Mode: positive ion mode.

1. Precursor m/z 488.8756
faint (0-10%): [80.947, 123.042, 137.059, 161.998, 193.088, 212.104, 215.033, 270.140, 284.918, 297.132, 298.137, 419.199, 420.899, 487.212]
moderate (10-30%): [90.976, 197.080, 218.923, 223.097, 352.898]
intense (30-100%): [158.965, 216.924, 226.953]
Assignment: Reads as inorganic or metal-containing ion. Estimated probability 0.80. Elutes at 12.7 min.

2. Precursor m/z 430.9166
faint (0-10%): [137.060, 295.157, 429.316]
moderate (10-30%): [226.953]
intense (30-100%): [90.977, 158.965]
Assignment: Probably not a sample metabolite as such: salt cluster ion, C6H6O12Na7+. Estimated probability 0.84. Elutes at 12.8 min.

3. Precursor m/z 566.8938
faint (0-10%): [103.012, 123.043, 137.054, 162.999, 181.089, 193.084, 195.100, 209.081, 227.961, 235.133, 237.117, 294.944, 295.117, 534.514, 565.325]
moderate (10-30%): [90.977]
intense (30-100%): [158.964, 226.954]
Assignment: Reads as inorganic or metal-containing ion. Estimated probability 0.80. Elutes at 12.8 min.

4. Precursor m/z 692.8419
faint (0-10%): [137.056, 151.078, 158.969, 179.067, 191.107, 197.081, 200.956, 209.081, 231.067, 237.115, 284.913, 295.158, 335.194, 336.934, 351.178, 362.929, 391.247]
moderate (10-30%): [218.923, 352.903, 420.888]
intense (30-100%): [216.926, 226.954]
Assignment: Reads as inorganic or metal-containing ion. A better scan would help confirm this. Estimated probability 0.73. Elutes at 12.9 min.

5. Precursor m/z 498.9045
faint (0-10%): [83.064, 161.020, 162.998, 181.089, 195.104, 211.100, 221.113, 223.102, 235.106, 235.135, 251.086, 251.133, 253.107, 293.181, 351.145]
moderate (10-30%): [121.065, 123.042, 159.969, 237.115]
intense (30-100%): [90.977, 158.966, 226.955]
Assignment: Probably not a sample metabolite as such: salt cluster ion, C7H3O10F6Na6+. Estimated probability 0.96. Elutes at 12.9 min.

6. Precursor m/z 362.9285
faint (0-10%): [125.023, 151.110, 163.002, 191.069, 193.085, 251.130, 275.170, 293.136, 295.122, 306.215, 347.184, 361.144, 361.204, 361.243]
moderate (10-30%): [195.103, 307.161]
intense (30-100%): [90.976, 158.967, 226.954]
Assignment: Reads as inorganic or metal-containing ion. Estimated probability 0.80. Elutes at 13.0 min.

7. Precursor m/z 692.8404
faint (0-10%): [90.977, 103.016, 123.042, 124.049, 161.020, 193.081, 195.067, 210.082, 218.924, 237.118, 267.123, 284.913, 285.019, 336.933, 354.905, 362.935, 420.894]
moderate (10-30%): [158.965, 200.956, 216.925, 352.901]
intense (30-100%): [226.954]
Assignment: Reads as inorganic or metal-containing ion. Estimated probability 0.80. Elutes at 13.0 min.

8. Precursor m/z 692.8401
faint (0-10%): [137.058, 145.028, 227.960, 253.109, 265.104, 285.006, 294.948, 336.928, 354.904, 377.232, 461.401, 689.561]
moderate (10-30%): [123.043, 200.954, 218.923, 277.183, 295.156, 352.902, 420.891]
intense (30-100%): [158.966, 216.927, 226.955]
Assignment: Reads as inorganic or metal-containing ion. A better scan would help confirm this. Estimated probability 0.78. Elutes at 13.0 min.

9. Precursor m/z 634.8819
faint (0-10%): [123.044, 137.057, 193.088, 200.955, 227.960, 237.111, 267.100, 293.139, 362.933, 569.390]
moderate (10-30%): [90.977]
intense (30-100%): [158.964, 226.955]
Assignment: Reads as inorganic or metal-containing ion. Estimated probability 0.80. Elutes at 13.1 min.

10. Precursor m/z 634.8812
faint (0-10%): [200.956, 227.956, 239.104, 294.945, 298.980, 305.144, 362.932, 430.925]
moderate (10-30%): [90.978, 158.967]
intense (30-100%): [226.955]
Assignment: Reads as inorganic or metal-containing ion. Estimated probability 0.80. Elutes at 13.1 min.

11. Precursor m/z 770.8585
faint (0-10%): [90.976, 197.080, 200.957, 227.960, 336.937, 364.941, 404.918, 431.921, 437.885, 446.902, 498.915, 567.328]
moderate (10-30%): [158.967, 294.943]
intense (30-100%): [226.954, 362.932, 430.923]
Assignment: Probably not a sample metabolite as such: salt cluster ion, C11H7O18F6Na10+. A better scan would help confirm this. Estimated probability 0.86. Elutes at 13.1 min.

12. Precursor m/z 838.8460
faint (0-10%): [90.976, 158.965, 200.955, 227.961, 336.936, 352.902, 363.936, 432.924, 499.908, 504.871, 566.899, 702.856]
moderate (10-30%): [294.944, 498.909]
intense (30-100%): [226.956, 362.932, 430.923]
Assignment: Probably not a sample metabolite as such: salt cluster ion, C12H8O20F6Na11+. A better scan would help confirm this. Estimated probability 0.88. Elutes at 13.1 min.

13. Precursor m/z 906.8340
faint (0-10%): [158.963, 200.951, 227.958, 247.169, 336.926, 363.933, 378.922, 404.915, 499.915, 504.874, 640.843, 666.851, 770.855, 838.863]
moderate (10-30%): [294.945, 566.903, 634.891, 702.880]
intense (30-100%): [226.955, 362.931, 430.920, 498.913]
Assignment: Probably not a sample metabolite as such: salt cluster ion, C13H13O26Na14+. A better scan would help confirm this. Estimated probability 0.88. Elutes at 13.2 min.

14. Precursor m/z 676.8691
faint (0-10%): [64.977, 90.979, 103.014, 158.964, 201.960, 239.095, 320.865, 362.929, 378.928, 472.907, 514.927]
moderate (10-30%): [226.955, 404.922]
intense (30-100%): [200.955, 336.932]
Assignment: Reads as inorganic or metal-containing ion. Estimated probability 0.80. Elutes at 13.2 min.

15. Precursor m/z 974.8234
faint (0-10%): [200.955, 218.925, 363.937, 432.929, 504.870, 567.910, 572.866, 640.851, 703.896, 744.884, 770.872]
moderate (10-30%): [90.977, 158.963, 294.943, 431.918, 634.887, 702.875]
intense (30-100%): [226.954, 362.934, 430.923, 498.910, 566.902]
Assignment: Probably not a sample metabolite as such: salt cluster ion, C14H14O28Na15+. A better scan would help confirm this. Estimated probability 0.71. Elutes at 13.2 min.

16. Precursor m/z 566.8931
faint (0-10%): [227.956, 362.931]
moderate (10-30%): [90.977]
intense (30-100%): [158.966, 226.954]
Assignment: Reads as inorganic or metal-containing ion. Estimated probability 0.80. Elutes at 13.2 min.

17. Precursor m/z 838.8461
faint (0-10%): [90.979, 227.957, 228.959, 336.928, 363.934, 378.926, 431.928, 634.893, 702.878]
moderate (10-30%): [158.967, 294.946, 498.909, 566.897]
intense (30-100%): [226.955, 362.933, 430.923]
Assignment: Probably not a sample metabolite as such: salt cluster ion, C12H8O20F6Na11+. A better scan would help confirm this. Estimated probability 0.88. Elutes at 13.2 min.

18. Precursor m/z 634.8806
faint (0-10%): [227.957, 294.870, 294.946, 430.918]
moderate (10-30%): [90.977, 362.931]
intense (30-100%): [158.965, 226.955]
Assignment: Reads as inorganic or metal-containing ion. Estimated probability 0.80. Elutes at 13.2 min.

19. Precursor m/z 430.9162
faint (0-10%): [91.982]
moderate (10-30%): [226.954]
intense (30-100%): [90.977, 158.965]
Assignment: Probably not a sample metabolite as such: salt cluster ion, C6H6O12Na7+. Estimated probability 0.84. Elutes at 13.2 min.

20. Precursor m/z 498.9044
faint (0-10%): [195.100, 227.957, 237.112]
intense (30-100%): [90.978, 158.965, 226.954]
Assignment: Probably not a sample metabolite as such: salt cluster ion, C7H3O10F6Na6+. Estimated probability 0.96. Elutes at 13.2 min.

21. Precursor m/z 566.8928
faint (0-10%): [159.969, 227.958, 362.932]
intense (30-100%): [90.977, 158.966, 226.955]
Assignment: Reads as inorganic or metal-containing ion. Estimated probability 0.80. Elutes at 13.2 min.

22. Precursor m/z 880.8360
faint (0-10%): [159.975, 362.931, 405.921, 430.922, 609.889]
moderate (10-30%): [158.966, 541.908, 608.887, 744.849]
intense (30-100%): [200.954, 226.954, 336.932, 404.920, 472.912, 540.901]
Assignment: Probably not a sample metabolite as such: salt cluster ion, C10H15O26PNa13+. A better scan would help confirm this. Estimated probability 0.79. Elutes at 13.2 min.

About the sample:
Sample origin: Homo sapiens
Mass spectrometer: maXis
Clinical group: ulcerative colitis
Material: feces
Dataset: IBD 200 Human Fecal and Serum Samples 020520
